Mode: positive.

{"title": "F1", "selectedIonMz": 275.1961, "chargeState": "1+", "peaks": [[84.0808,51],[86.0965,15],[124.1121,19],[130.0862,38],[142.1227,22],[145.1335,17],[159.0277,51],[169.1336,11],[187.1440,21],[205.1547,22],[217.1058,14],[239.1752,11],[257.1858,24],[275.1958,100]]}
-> C13H27N2O4+; most likely C13H26N2O4 as [M+H]+. No structure assigned. Likely class: Carboxylic acids and derivatives. (p = 0.94). Observed at 0.4 min.
Assigned peaks: 84.0808 = C5H10N+ | 86.0965 = C5H12N+ | 124.1121 = C8H14N+ | 130.0862 = C6H12NO2+ | 142.1227 = C8H16NO+ | 145.1335 = C7H17N2O+ | 169.1336 = C9H17N2O+ | 187.1440 = C9H19N2O2+ (loss of C4H8O2) | 205.1547 = C9H21N2O3+ (loss of C4H6O) | 239.1752 = C13H23N2O2+ (loss of 2 H2O) | 257.1858 = C13H25N2O3+ (loss of H2O) | 275.1958 = precursor

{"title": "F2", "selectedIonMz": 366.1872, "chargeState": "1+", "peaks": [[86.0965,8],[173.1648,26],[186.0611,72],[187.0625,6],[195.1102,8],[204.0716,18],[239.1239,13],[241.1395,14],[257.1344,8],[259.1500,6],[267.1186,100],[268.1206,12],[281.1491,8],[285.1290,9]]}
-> Small ions: 173.1648 C9H21N2O+, 86.0965 C5H12N+. No formula scored well. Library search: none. Observed at 0.5 min.

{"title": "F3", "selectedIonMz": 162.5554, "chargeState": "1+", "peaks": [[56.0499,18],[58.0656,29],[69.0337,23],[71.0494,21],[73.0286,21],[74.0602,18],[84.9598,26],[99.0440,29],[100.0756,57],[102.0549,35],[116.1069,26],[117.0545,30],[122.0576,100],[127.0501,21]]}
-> No formula scored well. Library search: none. Observed at 0.5 min.

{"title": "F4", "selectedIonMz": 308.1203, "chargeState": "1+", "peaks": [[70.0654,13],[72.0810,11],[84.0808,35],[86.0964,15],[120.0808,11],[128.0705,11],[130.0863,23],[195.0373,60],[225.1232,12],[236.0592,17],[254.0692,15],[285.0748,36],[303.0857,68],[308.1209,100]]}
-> Small ions: 130.0863 C6H12NO2+, 128.0705 C6H10NO2+, 120.0808 C8H10N+, 86.0964 C5H12N+, 84.0808 C5H10N+, 72.0810 C4H10N+, 70.0654 C4H8N+. No formula scored well. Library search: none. Observed at 1.0 min.

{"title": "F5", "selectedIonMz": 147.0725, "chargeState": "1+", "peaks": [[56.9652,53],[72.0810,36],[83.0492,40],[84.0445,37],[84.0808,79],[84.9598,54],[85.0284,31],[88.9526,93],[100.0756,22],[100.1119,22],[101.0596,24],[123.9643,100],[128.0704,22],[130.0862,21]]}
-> Small ions: 100.0756 C5H10NO+, 84.0808 C5H10N+, 72.0810 C4H10N+. No formula scored well. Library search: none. Observed at 1.2 min.

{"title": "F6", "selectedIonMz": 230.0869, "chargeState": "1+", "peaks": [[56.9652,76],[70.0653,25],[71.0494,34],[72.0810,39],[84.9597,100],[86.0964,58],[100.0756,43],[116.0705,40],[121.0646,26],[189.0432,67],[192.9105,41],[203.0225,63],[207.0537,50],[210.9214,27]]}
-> No formula scored well. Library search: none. Observed at 1.7 min.

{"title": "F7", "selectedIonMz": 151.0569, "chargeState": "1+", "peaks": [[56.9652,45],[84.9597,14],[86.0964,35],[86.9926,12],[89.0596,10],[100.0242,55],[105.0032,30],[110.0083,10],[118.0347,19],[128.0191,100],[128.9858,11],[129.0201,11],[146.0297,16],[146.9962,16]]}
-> No formula scored well. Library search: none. Observed at 2.0 min.

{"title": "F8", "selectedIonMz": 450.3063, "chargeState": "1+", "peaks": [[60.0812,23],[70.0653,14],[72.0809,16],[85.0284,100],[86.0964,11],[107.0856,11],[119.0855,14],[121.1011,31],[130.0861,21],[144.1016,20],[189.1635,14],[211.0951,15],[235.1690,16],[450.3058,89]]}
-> Formula candidates: C22H44NO8+, score 0.66. Under C22H44NO8+: peaks explained: 235.1690 C15H23O2+, 189.1635 C14H21+, 121.1011 C9H13+, 119.0855 C9H11+, 107.0856 C8H11+, 85.0284 C4H5O2+. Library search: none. Observed at 2.3 min.

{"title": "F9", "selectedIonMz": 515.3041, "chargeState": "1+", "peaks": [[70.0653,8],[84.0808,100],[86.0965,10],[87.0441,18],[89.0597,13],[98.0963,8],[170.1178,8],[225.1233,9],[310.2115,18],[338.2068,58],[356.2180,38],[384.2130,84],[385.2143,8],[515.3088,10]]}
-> Small ions: 170.1178 C9H16NO2+, 98.0963 C6H12N+, 89.0597 C4H9O2+, 87.0441 C4H7O2+, 86.0965 C5H12N+, 84.0808 C5H10N+, 70.0653 C4H8N+. No formula scored well. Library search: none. Observed at 2.9 min.

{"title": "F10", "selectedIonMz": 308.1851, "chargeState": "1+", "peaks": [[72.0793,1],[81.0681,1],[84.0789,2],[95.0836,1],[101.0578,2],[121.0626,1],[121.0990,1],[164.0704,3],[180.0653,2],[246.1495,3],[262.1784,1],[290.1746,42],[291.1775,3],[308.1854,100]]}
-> C17H26NO4+; most likely C17H25NO4 as [M+H]+. No structure assigned. (p = 0.85). Observed at 3.7 min.
Assigned peaks: 164.0704 = C9H10NO2+ | 180.0653 = C9H10NO3+ | 246.1495 = C15H20NO2+ (loss of C2H6O2) | 290.1746 = C17H24NO3+ (loss of H2O) | 308.1854 = precursor

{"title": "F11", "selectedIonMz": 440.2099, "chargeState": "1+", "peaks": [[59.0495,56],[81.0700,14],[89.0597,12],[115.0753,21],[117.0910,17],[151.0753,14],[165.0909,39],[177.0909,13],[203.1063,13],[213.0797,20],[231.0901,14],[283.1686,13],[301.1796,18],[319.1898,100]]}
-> Tentative composition C22H34NO6S+. A better scan would help confirm this. (p = 0.87). Observed at 4.2 min.
Assigned peaks: 59.0495 = C3H7O+ | 81.0700 = C6H9+ | 115.0753 = C6H11O2+ | 117.0910 = C6H13O2+ | 151.0753 = C9H11O2+ | 165.0909 = C10H13O2+ | 177.0909 = C11H13O2+ | 203.1063 = C13H15O2+ | 213.0797 = C7H17O5S+ | 283.1686 = C19H23O2+ | 301.1796 = C19H25O3+ | 319.1898 = C19H27O4+

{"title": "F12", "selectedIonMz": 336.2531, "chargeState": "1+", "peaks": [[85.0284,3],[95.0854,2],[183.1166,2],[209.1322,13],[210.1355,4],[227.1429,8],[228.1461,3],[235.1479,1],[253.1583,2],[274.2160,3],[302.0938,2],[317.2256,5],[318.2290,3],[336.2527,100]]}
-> Tentative composition C20H34NO3+. Observed at 4.6 min.

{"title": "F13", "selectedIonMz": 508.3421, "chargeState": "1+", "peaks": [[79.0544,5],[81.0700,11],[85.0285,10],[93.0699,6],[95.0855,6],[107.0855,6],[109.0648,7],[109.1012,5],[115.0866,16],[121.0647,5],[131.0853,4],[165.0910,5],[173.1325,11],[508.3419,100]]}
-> Small ions: 173.1325 C13H17+, 131.0853 C10H11+, 121.0647 C8H9O+, 115.0866 C5H11N2O+, 109.1012 C8H13+, 109.0648 C7H9O+, 107.0855 C8H11+, 95.0855 C7H11+, 93.0699 C7H9+, 85.0285 C4H5O2+, 81.0700 C6H9+, 79.0544 C6H7+. No formula scored well. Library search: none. Observed at 4.8 min.

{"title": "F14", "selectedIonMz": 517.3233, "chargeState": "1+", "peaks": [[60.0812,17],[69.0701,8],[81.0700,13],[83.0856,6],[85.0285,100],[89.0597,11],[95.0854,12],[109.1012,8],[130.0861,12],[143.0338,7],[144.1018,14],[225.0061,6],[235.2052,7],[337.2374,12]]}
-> Small ions: 144.1018 C7H14NO2+, 130.0861 C6H12NO2+, 109.1012 C8H13+, 95.0854 C7H11+, 89.0597 C4H9O2+, 85.0285 C4H5O2+, 83.0856 C6H11+, 81.0700 C6H9+, 69.0701 C5H9+, 60.0812 C3H10N+. Formula candidates: C24H45N4O8+, score 0.10. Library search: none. Observed at 5.6 min.

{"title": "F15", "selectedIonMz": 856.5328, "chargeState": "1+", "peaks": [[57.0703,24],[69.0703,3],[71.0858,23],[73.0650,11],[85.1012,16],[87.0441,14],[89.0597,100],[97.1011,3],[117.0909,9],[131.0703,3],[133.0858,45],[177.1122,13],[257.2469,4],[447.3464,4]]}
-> Tentatively CCCCCCCCCCCCOCCOCCOCCOCCOCCOCCOCCOCCOCCOCCOCCOCCOCCOS(=O)(=O)O or a related isomer (C38H78O17S, [M+NH4]+). (p = 0.50). Observed at 5.9 min.
Ranked candidates for C38H78O17S [M+NH4]+: CCCCCCCCCCCCOCCOCCOCCOCCOCCOCCOCCOCCOCCOCCOCCOCCOCCOS(=O)(=O)O, p=0.50 | other, p=0.50
Assigned peaks: 57.0703 = C4H9+ | 71.0858 = C5H11+ | 73.0650 = C4H9O+ | 85.1012 = C6H13+ | 87.0441 = C4H7O2+ | 89.0597 = C4H9O2+ | 117.0909 = C6H13O2+ | 177.1122 = C8H17O4+

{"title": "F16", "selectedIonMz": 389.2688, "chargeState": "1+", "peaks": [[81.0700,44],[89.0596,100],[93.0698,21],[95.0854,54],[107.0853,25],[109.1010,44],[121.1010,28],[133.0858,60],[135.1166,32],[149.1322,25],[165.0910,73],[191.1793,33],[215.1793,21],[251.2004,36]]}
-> Tentative composition C24H37O4+. May be an in-source fragment. (p = 0.56). Observed at 6.3 min.
Assigned peaks: 81.0700 = C6H9+ | 93.0698 = C7H9+ | 95.0854 = C7H11+ | 107.0853 = C8H11+ | 109.1010 = C8H13+ | 121.1010 = C9H13+ | 135.1166 = C10H15+ | 149.1322 = C11H17+ | 165.0910 = C10H13O2+ | 191.1793 = C14H23+ | 215.1793 = C16H23+ | 251.2004 = C16H27O2+

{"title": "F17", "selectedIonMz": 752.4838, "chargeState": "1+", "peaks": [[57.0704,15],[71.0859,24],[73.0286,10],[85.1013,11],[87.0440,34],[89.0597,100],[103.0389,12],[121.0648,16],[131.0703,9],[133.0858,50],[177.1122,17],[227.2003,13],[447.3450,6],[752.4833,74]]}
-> Tentatively CCCCCCCCCCCCCCOCCOCCOCCOCCOCCOCCOCCOCCOCCOCCOS(=O)(=O)O or a related isomer (C34H70O14S, [M+NH4]+). (p = 0.50). Observed at 6.6 min.
Ranked candidates for C34H70O14S [M+NH4]+: CCCCCCCCCCCCCCOCCOCCOCCOCCOCCOCCOCCOCCOCCOCCOS(=O)(=O)O, p=0.36 | other, p=0.64
Assigned peaks: 57.0704 = C4H9+ | 71.0859 = C5H11+ | 73.0286 = C3H5O2+ | 85.1013 = C6H13+ | 87.0440 = C4H7O2+ | 89.0597 = C4H9O2+ | 103.0389 = C4H7O3+ | 121.0648 = C8H9O+ | 131.0703 = C6H11O3+ | 177.1122 = C8H17O4+ | 227.2003 = C14H27O2+ | 752.4833 = precursor

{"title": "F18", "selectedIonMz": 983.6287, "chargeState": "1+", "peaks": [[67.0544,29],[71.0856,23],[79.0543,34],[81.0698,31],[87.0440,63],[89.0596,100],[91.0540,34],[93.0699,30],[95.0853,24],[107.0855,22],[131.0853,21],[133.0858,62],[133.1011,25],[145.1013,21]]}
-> Small ions: 145.1013 C11H13+, 131.0853 C10H11+, 107.0855 C8H11+, 95.0853 C7H11+, 93.0699 C7H9+, 91.0540 C7H7+, 89.0596 C4H9O2+, 87.0440 C4H7O2+, 81.0698 C6H9+, 79.0543 C6H7+, 71.0856 C5H11+, 67.0544 C5H7+. No formula scored well. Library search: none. Observed at 8.4 min.

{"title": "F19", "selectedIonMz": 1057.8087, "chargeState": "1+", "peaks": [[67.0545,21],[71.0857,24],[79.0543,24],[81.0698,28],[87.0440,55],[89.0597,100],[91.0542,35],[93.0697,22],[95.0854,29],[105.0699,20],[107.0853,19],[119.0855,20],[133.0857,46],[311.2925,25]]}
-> Small ions: 119.0855 C9H11+, 107.0853 C8H11+, 105.0699 C8H9+, 95.0854 C7H11+, 93.0697 C7H9+, 91.0542 C7H7+, 89.0597 C4H9O2+, 87.0440 C4H7O2+, 81.0698 C6H9+, 79.0543 C6H7+, 71.0857 C5H11+, 67.0545 C5H7+. No formula scored well. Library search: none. Observed at 8.7 min.

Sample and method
Species: Homo sapiens
Instrument: Q Exactive
Study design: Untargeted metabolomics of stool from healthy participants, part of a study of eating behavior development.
Clinical group: healthy
Extract: ethanol-water (9:1)
Method: C18 RP-UHPLC, Q Exactive, positive mode
Material: stool
Title: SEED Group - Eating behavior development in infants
